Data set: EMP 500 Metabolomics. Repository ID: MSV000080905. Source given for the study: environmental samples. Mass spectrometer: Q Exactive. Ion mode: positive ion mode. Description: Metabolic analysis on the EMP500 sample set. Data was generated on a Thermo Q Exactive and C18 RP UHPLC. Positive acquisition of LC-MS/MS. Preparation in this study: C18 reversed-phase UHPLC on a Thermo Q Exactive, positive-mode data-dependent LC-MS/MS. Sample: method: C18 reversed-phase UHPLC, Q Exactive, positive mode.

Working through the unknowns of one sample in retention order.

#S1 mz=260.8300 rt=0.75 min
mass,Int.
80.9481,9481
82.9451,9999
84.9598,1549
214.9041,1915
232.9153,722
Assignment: Likely inorganic or metal-containing ion. Estimated probability 0.65.

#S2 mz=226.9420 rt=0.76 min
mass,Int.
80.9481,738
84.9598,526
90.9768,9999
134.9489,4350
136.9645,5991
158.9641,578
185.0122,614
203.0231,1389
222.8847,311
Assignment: Likely inorganic or metal-containing ion. Estimated probability 0.65.

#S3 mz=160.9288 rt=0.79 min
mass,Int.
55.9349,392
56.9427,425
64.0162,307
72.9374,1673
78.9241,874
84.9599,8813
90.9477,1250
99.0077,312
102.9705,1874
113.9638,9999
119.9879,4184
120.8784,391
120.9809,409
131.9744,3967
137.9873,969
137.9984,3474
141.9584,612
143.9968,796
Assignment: Likely inorganic or metal-containing ion. Estimated probability 0.80.
